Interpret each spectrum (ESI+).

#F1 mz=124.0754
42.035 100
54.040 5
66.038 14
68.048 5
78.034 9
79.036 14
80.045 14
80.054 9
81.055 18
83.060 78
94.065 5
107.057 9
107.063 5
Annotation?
Ion formula probably C7H10NO+. This spectrum alone may not be enough to confirm it. The spectrum may be mixed. It comes off at 1.6 min.

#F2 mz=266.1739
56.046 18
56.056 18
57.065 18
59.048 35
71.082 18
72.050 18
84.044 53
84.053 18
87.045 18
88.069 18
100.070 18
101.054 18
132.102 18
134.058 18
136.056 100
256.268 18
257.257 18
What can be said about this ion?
Ion formula probably C13H25NNaO3+. This ion alone may not settle the call. Some main peaks are unassigned, so the spectrum may be mixed. It comes off at 1.7 min.

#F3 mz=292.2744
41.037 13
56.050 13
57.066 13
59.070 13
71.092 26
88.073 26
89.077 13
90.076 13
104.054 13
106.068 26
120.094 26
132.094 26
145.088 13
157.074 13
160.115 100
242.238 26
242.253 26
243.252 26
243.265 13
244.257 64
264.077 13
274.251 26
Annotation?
Fragments with one fitting formula: 56.050 C3H6N+, 41.037 C3H5+. No formula scored well. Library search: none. It comes off at 1.7 min.

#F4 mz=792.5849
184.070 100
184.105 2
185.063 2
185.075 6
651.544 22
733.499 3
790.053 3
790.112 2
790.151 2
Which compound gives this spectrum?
Ion formula probably C46H83NO7P+. It comes off at 1.7 min.

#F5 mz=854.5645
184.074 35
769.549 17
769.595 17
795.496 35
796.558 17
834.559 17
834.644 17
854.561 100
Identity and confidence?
Ion formula probably C48H82NNaO8P+. Likely class: Glycerophospholipids. This ion alone may not settle the call. (p = 0.79). It comes off at 1.8 min.
Fragment ions: m/z 795.496 C45H73NaO8P+ (loss of C3H9N); m/z 854.561 C48H82NNaO8P+ (precursor)

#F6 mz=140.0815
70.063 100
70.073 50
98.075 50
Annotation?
Ion formula probably C6H10N3O+. Some main peaks are unassigned, so the spectrum may be mixed. It comes off at 1.8 min.

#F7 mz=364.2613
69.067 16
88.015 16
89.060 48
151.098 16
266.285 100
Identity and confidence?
Ion formula probably C18H39NO4P+. (p = 0.67). It comes off at 1.8 min.
Fragment ions: m/z 266.285 C18H36N+ (loss of H3PO4)

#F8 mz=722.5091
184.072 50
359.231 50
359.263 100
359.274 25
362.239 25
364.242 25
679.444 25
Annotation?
Ion formula probably C41H73NO7P+. (p = 0.59). It comes off at 1.8 min.
Fragment ions: m/z 184.072 C5H15NO4P+; m/z 359.231 C19H36O4P+

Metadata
Source: Homo sapiens
MS platform: ABI Sciex 6600 TripleTOF
Sample: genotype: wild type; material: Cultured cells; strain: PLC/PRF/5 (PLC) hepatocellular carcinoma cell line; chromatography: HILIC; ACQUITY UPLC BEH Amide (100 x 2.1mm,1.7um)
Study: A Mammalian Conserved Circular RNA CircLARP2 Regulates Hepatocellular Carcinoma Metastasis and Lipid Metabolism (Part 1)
